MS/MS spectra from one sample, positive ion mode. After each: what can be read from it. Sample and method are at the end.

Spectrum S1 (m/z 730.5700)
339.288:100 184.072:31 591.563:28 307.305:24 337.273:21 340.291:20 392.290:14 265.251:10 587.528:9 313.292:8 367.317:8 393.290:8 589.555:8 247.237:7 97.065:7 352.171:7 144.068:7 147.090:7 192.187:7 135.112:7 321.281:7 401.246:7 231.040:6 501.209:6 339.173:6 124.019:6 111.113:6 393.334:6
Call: Tentative composition C41H81NO7P+. Class: Glycerophospholipids. Confidence 0.90. Eluted at 6.6 min.
Peak formulas, by exact mass: 97.065 C6H9O+; 184.072 C5H15NO4P+; 231.040 C9H12O5P+; 265.251 C18H33O+; 337.273 C21H37O3+; 339.288 C21H39O3+; 367.317 C23H43O3+; 392.290 C20H43NO4P+; 393.334 C25H45O3+; 589.555 C39H73O3+

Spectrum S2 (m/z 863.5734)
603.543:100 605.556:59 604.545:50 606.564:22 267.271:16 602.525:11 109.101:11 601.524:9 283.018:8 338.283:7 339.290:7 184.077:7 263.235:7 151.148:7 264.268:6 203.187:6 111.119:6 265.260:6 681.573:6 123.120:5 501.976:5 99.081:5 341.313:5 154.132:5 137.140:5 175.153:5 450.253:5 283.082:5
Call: Fragments with one fitting formula: 151.148 C11H19+, 109.101 C8H13+. Formula: undetermined. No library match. Eluted at 3.5 min.

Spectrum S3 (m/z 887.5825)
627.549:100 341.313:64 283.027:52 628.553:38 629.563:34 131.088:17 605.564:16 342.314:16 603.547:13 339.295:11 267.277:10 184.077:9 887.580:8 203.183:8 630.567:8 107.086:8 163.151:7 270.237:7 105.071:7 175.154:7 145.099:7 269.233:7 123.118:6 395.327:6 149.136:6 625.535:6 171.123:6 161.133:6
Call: Fragments with one fitting formula: 161.133 C12H17+, 107.086 C8H11+. Formula: undetermined. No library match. Eluted at 7.0 min.

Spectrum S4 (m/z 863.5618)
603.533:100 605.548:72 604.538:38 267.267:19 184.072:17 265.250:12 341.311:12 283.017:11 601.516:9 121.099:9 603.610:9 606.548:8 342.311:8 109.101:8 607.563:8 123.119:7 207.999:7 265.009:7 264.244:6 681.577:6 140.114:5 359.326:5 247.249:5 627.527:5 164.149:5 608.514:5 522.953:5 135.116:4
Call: Ion C45H84O13P+, likely [M+H]+ of C45H83O13P; structure open. Class: Glycerophospholipids. Confidence 0.74. Eluted at 3.4 min.
Peak formulas, by exact mass: 109.101 C8H13+; 135.116 C10H15+; 265.009 C8H10O8P+; 265.250 C18H33O+; 267.267 C18H35O+; 283.017 C15H8O4P+; 601.516 C39H69O4+; 603.533 C39H71O4+; 603.610 C41H79O2+; 605.548 C39H73O4+; 607.563 C39H75O4+

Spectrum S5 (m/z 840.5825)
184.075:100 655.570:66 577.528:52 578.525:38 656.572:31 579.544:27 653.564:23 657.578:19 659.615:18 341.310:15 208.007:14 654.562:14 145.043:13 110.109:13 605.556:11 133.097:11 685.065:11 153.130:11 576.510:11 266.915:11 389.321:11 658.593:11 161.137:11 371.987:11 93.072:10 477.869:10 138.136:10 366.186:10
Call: Formula: undetermined. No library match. Eluted at 3.6 min.

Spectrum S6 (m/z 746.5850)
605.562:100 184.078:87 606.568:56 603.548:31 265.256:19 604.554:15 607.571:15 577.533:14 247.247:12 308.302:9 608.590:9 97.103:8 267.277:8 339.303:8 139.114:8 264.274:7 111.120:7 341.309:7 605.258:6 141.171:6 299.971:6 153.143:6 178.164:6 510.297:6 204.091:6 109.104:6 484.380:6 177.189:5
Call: Neutral losses: C2H8NO4P to 605.562. Formula: undetermined. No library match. Eluted at 6.6 min.

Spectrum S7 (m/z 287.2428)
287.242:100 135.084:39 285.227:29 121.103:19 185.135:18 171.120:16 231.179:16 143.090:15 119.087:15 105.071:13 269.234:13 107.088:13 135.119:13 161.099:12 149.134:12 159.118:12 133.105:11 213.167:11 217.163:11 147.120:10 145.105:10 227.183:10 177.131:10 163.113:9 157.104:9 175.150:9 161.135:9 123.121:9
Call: Neutral losses: C4H8 to 231.179. Formula: undetermined. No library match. Eluted at 2.8 min.

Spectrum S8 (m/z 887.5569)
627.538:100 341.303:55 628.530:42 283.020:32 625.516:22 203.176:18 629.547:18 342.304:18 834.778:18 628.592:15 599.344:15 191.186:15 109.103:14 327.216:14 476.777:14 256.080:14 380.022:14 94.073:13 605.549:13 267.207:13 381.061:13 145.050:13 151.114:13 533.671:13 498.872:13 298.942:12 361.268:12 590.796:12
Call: Tentative composition C45H85NaO13P+. This scan alone may not settle the call. Confidence 0.70. Eluted at 6.1 min.
Peak formulas, by exact mass: 145.050 C6H9O4+; 327.216 C18H31O5+; 341.303 C21H41O3+; 361.268 C21H38NaO3+

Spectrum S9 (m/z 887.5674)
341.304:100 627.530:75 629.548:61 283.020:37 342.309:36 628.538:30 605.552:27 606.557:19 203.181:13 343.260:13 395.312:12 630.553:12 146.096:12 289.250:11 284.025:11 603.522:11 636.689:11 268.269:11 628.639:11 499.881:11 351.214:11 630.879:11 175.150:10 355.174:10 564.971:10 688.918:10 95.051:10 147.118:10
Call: Tentative composition C47H84O13P+. Confidence 0.57. Eluted at 3.8 min.
Peak formulas, by exact mass: 283.020 C8H12O9P+; 289.250 C20H33O+; 341.304 C21H41O3+; 343.260 C23H35O2+; 351.214 C20H31O5+; 355.174 C18H27O7+; 395.312 C24H43O4+; 605.552 C39H73O4+; 627.530 C41H71O4+; 629.548 C41H73O4+

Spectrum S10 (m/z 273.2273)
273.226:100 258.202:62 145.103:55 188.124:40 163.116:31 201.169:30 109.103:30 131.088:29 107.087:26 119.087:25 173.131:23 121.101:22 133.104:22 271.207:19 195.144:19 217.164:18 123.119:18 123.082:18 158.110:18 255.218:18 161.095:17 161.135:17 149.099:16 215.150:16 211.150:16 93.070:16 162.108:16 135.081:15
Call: Neutral losses: H2O to 255.218, C4H8 to 217.164. Formula: undetermined. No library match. Eluted at 6.8 min.

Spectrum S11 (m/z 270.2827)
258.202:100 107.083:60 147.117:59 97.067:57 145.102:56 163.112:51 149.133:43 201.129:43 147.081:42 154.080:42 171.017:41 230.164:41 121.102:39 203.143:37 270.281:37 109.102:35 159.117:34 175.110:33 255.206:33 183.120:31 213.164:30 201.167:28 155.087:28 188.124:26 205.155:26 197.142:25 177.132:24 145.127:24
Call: Formula: undetermined. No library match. Eluted at 2.8 min.

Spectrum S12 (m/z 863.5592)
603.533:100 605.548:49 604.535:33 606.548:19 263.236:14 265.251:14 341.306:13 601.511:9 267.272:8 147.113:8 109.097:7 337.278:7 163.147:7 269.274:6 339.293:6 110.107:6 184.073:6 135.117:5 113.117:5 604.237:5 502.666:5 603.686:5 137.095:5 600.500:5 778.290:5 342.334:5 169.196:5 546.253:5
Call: Ion C45H84O13P+, likely [M+H]+ of C45H83O13P; structure open. Confidence 0.74. Eluted at 6.3 min.
Peak formulas, by exact mass: 135.117 C10H15+; 137.095 C9H13O+; 163.147 C12H19+; 263.236 C18H31O+; 265.251 C18H33O+; 341.306 C21H41O3+; 603.533 C39H71O4+; 605.548 C39H73O4+

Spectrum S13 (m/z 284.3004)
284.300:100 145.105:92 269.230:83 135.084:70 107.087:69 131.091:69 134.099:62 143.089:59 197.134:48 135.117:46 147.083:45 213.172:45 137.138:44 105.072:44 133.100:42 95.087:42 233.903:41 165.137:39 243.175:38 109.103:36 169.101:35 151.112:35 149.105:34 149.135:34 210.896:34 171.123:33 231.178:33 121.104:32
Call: Formula: undetermined. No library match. Eluted at 6.9 min.

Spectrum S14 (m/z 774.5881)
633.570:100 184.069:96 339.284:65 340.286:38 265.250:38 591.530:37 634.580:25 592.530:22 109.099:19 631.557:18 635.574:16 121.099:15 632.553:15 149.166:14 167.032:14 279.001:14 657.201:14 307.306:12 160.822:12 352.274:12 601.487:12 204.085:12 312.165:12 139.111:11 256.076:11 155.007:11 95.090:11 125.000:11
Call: Neutral losses: C2H8NO4P to 633.570. Formula: undetermined. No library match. Eluted at 3.5 min.

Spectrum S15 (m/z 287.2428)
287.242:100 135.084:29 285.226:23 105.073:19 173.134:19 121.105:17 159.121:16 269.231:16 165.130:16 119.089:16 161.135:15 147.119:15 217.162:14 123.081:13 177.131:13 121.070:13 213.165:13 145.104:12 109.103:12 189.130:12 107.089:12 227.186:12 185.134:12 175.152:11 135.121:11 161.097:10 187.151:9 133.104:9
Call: Neutral losses: H2O to 269.231. Formula: undetermined. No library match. Eluted at 6.8 min.

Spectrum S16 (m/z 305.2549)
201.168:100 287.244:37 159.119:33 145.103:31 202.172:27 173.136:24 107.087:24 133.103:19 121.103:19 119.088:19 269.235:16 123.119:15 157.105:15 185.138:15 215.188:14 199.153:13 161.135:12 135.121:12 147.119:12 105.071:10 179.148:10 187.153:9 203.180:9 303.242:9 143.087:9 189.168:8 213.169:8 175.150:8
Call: Neutral losses: H2O to 287.244, 2 H2O to 269.235. Formula: undetermined. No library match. Eluted at 6.6 min.

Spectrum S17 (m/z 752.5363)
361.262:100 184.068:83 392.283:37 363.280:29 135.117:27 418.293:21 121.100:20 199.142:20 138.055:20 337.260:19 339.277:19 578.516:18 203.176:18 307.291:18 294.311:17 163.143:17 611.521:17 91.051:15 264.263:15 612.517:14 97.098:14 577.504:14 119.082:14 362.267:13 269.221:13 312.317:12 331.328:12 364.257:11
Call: Neutral losses: C2H8NO4P to 611.521. Fragments with one fitting formula: 163.143 C7H19N2O2+, 135.117 C10H15+. Formula: undetermined. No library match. Eluted at 3.0 min.

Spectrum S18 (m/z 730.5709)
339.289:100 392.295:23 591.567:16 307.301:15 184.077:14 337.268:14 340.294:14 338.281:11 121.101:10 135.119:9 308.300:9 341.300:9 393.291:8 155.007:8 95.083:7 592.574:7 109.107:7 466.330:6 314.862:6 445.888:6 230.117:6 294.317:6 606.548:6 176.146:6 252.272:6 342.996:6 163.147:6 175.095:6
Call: Ion C41H81NO7P+, likely [M+H]+ of C41H80NO7P; structure open. Class: Glycerophospholipids. Confidence 0.98. Eluted at 3.4 min.
Peak formulas, by exact mass: 121.101 C9H13+; 163.147 C12H19+; 175.095 C8H15O4+; 230.117 C14H16NO2+; 294.317 C20H40N+; 307.301 C21H39O+; 339.289 C21H39O3+; 392.295 C27H38NO+; 466.330 C23H49NO6P+; 591.567 C39H75O3+

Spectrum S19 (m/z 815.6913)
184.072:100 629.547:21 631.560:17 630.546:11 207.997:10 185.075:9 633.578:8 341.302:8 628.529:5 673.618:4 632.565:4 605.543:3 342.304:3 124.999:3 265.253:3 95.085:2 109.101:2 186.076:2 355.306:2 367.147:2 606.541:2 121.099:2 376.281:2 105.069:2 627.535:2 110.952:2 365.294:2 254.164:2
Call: A weak lead: SM 42:1;O2, C47H95N2O6P, [M+H]+. This scan alone may not settle the call. Confidence 0.68. Eluted at 3.5 min.
Peak formulas, by exact mass: 184.072 C5H15NO4P+; 341.302 C21H41O3+

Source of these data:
MS platform: maXis
Method: aqueous extract, maXis
Run type: blank
Project: Human dataset
